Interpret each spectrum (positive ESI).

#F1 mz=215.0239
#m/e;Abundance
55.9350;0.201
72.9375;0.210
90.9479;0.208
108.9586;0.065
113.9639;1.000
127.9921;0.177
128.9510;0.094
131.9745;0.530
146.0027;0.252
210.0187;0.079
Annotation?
Reads as inorganic or metal-containing ion. RT 2.5 min.

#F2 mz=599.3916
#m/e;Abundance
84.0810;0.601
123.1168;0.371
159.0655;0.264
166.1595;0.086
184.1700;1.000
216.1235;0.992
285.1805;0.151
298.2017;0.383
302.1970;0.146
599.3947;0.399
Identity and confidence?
Ion formula probably C31H55N2O9+. RT 2.5 min.
Peak assignments: 84.0810 C5H10N+; 123.1168 C9H15+; 159.0655 C7H11O4+; 166.1595 C11H20N+; 184.1700 C11H22NO+; 216.1235 C10H18NO4+; 285.1805 C14H25N2O4+; 298.2017 C16H28NO4+; 302.1970 C15H28NO5+; 599.3947 C31H55N2O9+ precursor

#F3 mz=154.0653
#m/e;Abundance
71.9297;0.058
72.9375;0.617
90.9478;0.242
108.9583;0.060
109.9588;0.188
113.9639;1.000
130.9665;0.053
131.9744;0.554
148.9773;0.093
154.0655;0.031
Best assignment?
Ion formula probably C11H8N+. Possibly formed in the source. Much of the strong signal is not assigned to this ion. RT 2.5 min.

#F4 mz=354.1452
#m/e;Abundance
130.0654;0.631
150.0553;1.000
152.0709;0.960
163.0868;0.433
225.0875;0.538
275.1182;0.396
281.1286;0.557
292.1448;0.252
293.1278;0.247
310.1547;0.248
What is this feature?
Likely formula C19H19N3O4 ([M+H]+, ion C19H20N3O4+). RT 2.5 min.
Possible structures for C19H19N3O4 [M+H]+ (probability): 46% Cc1ncc(CO)c(C2NC(C(=O)O)Cc3c2[nH]c2ccccc32)c1O; 9% Cc1ncc(CO)c(C=NC(Cc2c[nH]c3ccccc23)C(=O)O)c1O; 3% O=C(O)C1=CC(=CC=NC(Cc2c[nH]c3ccccc23)C(=O)O)CCN1; 42% other
Peak assignments: 130.0654 C9H8N+; 150.0553 C8H8NO2+; 152.0709 C8H10NO2+; 163.0868 C9H11N2O+ (C10H9NO3 lost); 225.0875 C10H13N2O4+ (C9H7N lost); 275.1182 C18H15N2O+ (CH5NO3 lost); 281.1286 C17H17N2O2+ (C2H3NO2 lost); 292.1448 C18H18N3O+ (CH2O3 lost); 293.1278 C18H17N2O2+ (CH3NO2 lost); 310.1547 C18H20N3O2+ (CO2 lost)

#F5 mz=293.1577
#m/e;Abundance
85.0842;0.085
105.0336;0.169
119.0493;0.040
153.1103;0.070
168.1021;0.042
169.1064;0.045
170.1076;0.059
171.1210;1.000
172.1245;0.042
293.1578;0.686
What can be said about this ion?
Formula candidates: C17H25O2S+ (score 0.12, explains 48%). RT 2.5 min.

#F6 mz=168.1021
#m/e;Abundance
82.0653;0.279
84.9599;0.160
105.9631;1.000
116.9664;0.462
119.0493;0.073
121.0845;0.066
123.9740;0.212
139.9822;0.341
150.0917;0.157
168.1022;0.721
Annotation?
Ion formula probably C9H14NO2+. Much of the strong signal is not assigned to this ion. RT 2.5 min.

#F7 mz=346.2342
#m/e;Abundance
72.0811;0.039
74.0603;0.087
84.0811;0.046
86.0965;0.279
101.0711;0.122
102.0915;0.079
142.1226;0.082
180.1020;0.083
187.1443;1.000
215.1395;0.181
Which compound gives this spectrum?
Tentatively Thr-Ile-Leu, CCC(C)C(NC(=O)C(N)C(C)O)C(=O)NC(CC(C)C)C(=O)O or a related isomer (C16H31N3O5, [M+H]+). Class: Polypeptides. RT 2.6 min.
Possible structures for C16H31N3O5 [M+H]+ (probability): 9% Thr-Ile-Leu, CCC(C)C(NC(=O)C(N)C(C)O)C(=O)NC(CC(C)C)C(=O)O; 5% Thr-Ile-Ile, CCC(C)C(NC(=O)C(NC(=O)C(N)C(C)O)C(C)CC)C(=O)O; 5% Thr-Leu-Leu, CC(C)CC(NC(=O)C(CC(C)C)NC(=O)C(N)C(C)O)C(=O)O; 4% Thr-Leu-Ile, CCC(C)C(NC(=O)C(CC(C)C)NC(=O)C(N)C(C)O)C(=O)O; 77% other
Peak assignments: 74.0603 C3H8NO+; 84.0811 C5H10N+; 86.0965 C5H12N+; 101.0711 C4H9N2O+; 102.0915 C5H12NO+; 142.1226 C8H16NO+; 180.1020 C10H14NO2+ (C6H18N2O3 lost); 187.1443 C9H19N2O2+ (C7H13NO3 lost); 215.1395 C10H19N2O3+ (C6H13NO2 lost)

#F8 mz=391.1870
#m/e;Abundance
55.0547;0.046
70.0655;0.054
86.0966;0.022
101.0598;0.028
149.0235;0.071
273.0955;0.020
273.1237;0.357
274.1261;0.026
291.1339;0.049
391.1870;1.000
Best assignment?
Fragments with one fitting formula: 86.0966 C5H12N+, 70.0655 C4H8N+, 55.0547 C4H7+. Formula candidates: C20H27N2O6+ (score 0.21, explains 81%). RT 2.6 min.

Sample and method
Sample origin: Homo sapiens
MS platform: Q Exactive
Study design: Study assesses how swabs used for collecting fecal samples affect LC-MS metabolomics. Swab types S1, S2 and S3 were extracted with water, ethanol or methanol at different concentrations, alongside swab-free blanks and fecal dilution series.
Method: C18 RP-UHPLC Q Exactive positive
Material: feces
Project: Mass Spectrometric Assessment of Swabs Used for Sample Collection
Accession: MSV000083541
